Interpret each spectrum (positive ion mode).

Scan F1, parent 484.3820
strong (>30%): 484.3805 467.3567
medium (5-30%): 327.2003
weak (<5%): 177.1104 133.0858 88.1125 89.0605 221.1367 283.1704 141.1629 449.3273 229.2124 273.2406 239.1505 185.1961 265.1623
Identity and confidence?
Candidate ion formulas, none certain: C28H54NO3S+ (score 0.12, explains 71%). Precursor loses NH3 to 467.3567. Low-mass fragments fit 89.0605 C4H9O2+, 88.1125 C5H14N+. Eluted at 64 s.

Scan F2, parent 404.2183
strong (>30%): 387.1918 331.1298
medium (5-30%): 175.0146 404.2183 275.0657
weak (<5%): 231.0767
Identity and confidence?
Likely metal adduct ion. Confidence 0.57. Eluted at 48 s.

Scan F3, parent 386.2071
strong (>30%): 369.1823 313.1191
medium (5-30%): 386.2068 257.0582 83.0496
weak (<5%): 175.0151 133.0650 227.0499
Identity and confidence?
Ion formula probably C19H33NO5P+. Confidence 0.57. Eluted at 53 s.
Assigned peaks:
  m/z 386.2068 C19H33NO5P+ precursor
  m/z 369.1823 C19H30O5P+ (NH3 lost)
  m/z 313.1191 C15H22O5P+ (C4H11N lost)
  m/z 257.0582 C11H14O5P+
  m/z 175.0151 C6H8O4P+
  m/z 83.0496 C5H7O+

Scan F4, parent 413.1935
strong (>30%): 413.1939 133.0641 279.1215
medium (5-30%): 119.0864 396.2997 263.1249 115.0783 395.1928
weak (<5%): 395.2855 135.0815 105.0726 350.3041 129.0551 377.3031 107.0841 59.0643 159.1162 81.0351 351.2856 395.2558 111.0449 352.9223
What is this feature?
Ion C24H29O6+, likely [M+H]+ of C24H28O6; structure open. This scan alone may not settle the call. Confidence 0.81. Eluted at 50 s.
Assigned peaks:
  m/z 413.1939 C24H29O6+ precursor
  m/z 279.1215 C15H19O5+
  m/z 133.0641 C9H9O+
  m/z 129.0551 C6H9O3+
  m/z 119.0864 C9H11+

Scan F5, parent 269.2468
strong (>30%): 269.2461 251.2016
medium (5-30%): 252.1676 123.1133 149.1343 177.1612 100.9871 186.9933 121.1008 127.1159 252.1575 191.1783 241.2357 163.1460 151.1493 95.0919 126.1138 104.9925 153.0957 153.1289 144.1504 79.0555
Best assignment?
Ion formula probably C17H33O2+. Eluted at 65 s.

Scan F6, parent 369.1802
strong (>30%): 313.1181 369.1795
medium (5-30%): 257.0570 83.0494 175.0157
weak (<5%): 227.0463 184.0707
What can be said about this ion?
Ion formula probably C21H25N2O4+. Confidence 0.73. Eluted at 47 s.
Assigned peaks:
  m/z 369.1795 C21H25N2O4+ precursor
  m/z 313.1181 C17H17N2O4+ (C4H8 lost)
  m/z 257.0570 C13H9N2O4+
  m/z 83.0494 C5H7O+

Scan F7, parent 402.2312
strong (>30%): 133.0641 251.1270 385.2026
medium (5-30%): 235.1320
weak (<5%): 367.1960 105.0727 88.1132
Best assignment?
Candidate ion formulas, none certain: C20H36NO5S+ (score 0.55, explains 67%). If C20H36NO5S+: main product ions: 385.2026 C20H33O5S+, 251.1270 C14H19O4+, 235.1320 C14H19O3+, 133.0641 C9H9O+. Eluted at 61 s.

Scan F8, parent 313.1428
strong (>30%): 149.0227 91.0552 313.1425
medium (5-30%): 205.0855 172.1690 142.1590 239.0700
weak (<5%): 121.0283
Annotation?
Likely Benzyl butyl phthalate, CCCCOC(=O)c1ccccc1C(=O)OCc1ccccc1 or a close isomer (C19H20O4, [M+H]+). Class: Benzene and substituted derivatives. Confidence 0.81. Eluted at 63 s.
Assigned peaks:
  m/z 313.1425 C19H21O4+ precursor
  m/z 239.0700 C15H11O3+ (C4H10O lost)
  m/z 205.0855 C12H13O3+
  m/z 149.0227 C8H5O3+
Candidates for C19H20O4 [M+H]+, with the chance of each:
  Benzyl butyl phthalate, CCCCOC(=O)c1ccccc1C(=O)OCc1ccccc1: 0.48
  other: 0.52

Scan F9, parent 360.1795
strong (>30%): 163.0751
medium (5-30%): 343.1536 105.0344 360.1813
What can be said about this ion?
[M+NH4]+ of C20H22O5; a weak lead is Di(propylene glycol) dibenzoate, CC(COCC(C)OC(=O)c1ccccc1)OC(=O)c1ccccc1 or something close to it. Confidence 0.58. Eluted at 59 s.
Assigned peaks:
  m/z 360.1813 C20H26NO5+ precursor
  m/z 343.1536 C20H23O5+ (NH3 lost)
  m/z 163.0751 C10H11O2+
  m/z 105.0344 C7H5O+
Candidates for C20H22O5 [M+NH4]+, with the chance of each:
  Di(propylene glycol) dibenzoate, CC(COCC(C)OC(=O)c1ccccc1)OC(=O)c1ccccc1: 0.40
  3-(3-benzoyloxypropoxy)propyl benzoate, O=C(OCCCOCCCOC(=O)c1ccccc1)c1ccccc1: 0.08
  2-(2-benzoyloxypropoxy)propyl benzoate, CC(COC(=O)c1ccccc1)OCC(C)OC(=O)c1ccccc1: 0.04
  2-(1-benzoyloxypropan-2-yloxy)propyl benzoate, CC(COC(=O)c1ccccc1)OC(C)COC(=O)c1ccccc1: 0.03
  other: 0.45

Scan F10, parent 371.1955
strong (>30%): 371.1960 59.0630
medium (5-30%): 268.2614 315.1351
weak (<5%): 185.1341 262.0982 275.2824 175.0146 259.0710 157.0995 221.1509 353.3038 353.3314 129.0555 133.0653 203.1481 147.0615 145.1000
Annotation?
Ion formula probably C21H27N2O4+. This ion alone may not settle the call. Eluted at 64 s.

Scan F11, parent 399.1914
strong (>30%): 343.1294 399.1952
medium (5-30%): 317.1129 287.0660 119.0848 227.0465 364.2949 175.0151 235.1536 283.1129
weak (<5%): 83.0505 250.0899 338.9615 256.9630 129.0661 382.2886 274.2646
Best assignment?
Precursor loses C4H8 to 343.1294. Low-mass fragments fit 119.0848 C9H11+. Eluted at 55 s.

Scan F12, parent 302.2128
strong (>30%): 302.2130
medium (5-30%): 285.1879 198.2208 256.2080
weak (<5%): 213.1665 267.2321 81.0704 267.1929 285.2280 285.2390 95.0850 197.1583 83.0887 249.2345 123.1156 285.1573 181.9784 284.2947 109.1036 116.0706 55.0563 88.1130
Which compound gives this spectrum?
Candidate ion formulas, none certain: C16H32NO2S+ (score 0.15, explains 47%). Precursor loses NH3 to 285.1879, CH2O2 to 256.2080. Low-mass fragments fit 116.0706 C5H10NO2+, 95.0850 C7H11+, 81.0704 C6H9+. Eluted at 63 s.

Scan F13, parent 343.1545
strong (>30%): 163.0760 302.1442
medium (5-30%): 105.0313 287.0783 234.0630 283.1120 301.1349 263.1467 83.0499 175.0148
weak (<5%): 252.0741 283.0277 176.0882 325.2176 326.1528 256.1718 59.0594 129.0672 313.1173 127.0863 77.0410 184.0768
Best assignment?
[M+H]+ of C20H22O5; a weak lead is Di(propylene glycol) dibenzoate, CC(COCC(C)OC(=O)c1ccccc1)OC(=O)c1ccccc1 or something close to it. Confidence 0.56. Eluted at 55 s.
Assigned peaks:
  m/z 163.0760 C10H11O2+
  m/z 83.0499 C5H7O+
Candidates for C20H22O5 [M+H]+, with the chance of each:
  Di(propylene glycol) dibenzoate, CC(COCC(C)OC(=O)c1ccccc1)OC(=O)c1ccccc1: 0.47
  other: 0.53

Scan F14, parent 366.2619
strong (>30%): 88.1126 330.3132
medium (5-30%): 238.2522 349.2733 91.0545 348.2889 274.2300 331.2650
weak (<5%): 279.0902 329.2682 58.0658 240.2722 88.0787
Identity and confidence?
Ion formula probably C21H36NO4+. Confidence 0.63. Eluted at 64 s.
Assigned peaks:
  m/z 238.2522 C16H32N+
  m/z 91.0545 C7H7+
  m/z 88.1126 C5H14N+

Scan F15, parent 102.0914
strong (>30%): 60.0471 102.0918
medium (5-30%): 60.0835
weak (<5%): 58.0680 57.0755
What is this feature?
Ion formula probably C5H12NO+. Eluted at 62 s.

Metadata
Organism or sample type: Homo sapiens
Genotype: scrambled control
Dose: 200 uM
Strain: HuH-7_Lok
Method: positive mode QTOF
Time: 24 hours
Medium: delipidated serum DMEM
Treatment: BSA-oleic acid
Material: cells
Title: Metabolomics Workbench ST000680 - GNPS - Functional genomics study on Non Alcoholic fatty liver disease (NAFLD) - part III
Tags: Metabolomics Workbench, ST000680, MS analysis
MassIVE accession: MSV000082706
